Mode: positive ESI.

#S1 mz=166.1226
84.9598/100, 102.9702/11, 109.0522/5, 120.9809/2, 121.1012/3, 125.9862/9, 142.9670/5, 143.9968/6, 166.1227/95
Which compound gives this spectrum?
Best ion formula, uncertain: C10H16NO+. Some main peaks are unassigned, so the spectrum may be mixed. Retention time: 158 s.

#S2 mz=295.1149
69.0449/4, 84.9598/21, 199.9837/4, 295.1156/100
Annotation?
Best ion formula, uncertain: C13H20NaO6+. This ion alone may not settle the call. Retention time: 160 s.

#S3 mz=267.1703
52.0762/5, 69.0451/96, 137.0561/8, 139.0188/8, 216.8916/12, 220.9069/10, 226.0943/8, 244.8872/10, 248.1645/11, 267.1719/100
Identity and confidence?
Best ion formula, uncertain: C14H23N2O3+. Estimated probability 0.71. Retention time: 161 s.
Peaks:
  267.1719 C14H23N2O3+ precursor
  69.0451 C3H5N2+

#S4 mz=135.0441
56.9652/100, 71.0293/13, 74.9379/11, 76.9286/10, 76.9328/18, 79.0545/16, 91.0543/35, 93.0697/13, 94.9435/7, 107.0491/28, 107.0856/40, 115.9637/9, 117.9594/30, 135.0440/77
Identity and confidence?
Composition C8H7O2+; not identified further. This scan alone may not settle the call. Retention time: 161 s.

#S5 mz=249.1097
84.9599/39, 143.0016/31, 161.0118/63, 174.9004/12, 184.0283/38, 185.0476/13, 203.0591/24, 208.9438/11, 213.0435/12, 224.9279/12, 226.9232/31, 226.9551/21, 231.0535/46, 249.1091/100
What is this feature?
Best ion formula, uncertain: C12H18NaO4+. This ion alone may not settle the call. Some main peaks are unassigned, so the spectrum may be mixed. Retention time: 163 s.

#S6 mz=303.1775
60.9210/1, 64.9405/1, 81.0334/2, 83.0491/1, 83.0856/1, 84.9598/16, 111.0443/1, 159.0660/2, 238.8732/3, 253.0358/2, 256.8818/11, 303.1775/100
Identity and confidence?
Composition C13H28NaO6+; not identified further. This ion alone may not settle the call. Retention time: 166 s.

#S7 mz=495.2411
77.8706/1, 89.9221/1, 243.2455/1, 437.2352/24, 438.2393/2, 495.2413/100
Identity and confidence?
Best ion formula, uncertain: C20H40NaO12+. This scan alone may not settle the call. Estimated probability 0.70. Retention time: 168 s.
Peaks:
  495.2413 C20H40NaO12+ precursor
  437.2352 C18H38NaO10+ (C2H2O2 lost)

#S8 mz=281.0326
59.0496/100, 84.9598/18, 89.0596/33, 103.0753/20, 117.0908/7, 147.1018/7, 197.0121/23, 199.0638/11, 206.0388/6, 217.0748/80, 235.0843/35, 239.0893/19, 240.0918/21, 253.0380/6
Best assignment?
By mass alone: 103.0753 C5H11O2+, 89.0596 C4H9O2+, 59.0496 C3H7O+. Possible markers: 89.0596 (polyethylene glycol unit). Retention time: 168 s.

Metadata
Acquired on: Q Exactive
Method: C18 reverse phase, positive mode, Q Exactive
Run type: blank
Project: ONR Primary - plasma
